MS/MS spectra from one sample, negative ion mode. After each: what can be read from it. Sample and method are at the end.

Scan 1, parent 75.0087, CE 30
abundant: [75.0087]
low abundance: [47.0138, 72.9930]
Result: The ion is C2H3O3-. Possibly formed in the source. Retention time: 0.1 min.

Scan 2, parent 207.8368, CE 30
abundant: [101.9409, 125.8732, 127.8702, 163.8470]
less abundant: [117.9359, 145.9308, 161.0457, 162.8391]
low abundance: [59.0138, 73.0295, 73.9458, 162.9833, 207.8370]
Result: Likely inorganic or metal-containing ion. Retention time: 0.1 min.

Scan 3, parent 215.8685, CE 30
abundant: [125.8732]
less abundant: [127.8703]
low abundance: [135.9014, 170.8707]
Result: Likely inorganic or metal-containing ion. Retention time: 0.1 min.

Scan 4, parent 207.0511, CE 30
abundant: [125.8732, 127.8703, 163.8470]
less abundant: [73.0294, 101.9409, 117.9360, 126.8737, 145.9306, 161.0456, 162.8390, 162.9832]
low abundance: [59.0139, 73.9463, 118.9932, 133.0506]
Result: The ion is C7H11O7-. Some main peaks are unassigned, so the spectrum may be mixed. The spectrum may be mixed. Retention time: 0.1 min.

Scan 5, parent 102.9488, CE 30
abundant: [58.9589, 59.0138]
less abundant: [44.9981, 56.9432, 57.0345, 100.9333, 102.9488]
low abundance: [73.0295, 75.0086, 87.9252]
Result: Precursor loses CO2 to 58.9589. Retention time: 0.1 min.

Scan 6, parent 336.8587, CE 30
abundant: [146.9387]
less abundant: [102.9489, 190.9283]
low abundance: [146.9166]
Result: Likely inorganic or metal-containing ion. Retention time: 0.1 min.

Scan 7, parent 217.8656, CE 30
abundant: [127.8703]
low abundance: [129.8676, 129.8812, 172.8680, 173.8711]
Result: Likely inorganic or metal-containing ion. Retention time: 0.1 min.

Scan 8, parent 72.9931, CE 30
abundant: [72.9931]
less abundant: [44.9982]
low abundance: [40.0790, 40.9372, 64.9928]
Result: The ion is C2HO3-. Retention time: 0.1 min.
Peak assignments: m/z 44.9982 CHO2- (loss of CO) | m/z 72.9931 C2HO3- (precursor)

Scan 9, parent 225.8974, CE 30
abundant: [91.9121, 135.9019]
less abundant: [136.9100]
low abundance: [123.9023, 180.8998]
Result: Likely inorganic or metal-containing ion. Retention time: 0.1 min.

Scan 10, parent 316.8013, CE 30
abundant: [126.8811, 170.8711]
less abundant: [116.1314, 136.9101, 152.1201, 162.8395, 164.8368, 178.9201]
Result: Likely inorganic or metal-containing ion. Retention time: 0.1 min.

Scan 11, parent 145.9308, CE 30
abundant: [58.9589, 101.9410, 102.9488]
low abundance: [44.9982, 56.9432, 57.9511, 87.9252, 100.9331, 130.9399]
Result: Likely inorganic or metal-containing ion. Retention time: 0.1 min.

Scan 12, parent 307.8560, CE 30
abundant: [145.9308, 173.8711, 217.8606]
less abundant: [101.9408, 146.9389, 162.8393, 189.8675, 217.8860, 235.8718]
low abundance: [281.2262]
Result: Likely inorganic or metal-containing ion. Retention time: 0.1 min.

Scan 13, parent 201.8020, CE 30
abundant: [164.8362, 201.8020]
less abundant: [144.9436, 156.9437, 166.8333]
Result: Likely inorganic or metal-containing ion. Retention time: 0.1 min.

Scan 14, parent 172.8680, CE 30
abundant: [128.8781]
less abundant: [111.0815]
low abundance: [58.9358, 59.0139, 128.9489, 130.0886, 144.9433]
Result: Likely inorganic or metal-containing ion. Retention time: 0.1 min.

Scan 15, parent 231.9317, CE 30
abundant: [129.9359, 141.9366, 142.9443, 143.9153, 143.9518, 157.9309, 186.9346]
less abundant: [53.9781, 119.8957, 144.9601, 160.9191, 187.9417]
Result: Likely inorganic or metal-containing ion. Retention time: 0.2 min.

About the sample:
Organism: Lacticaseibacillus casei
Mass spectrometer: Thermo Orbitrap Exploris 120
Preparation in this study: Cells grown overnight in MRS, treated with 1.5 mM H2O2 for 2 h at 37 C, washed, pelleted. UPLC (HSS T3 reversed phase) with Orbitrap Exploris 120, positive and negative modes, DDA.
Dose: 1.5 mM
Medium: MRS
Material: bacterial cells
Method: negative ion mode, reversed phase
Treatment: hydrogen peroxide oxidative stress
Time: 2 hours
Genotype: wild type
Title: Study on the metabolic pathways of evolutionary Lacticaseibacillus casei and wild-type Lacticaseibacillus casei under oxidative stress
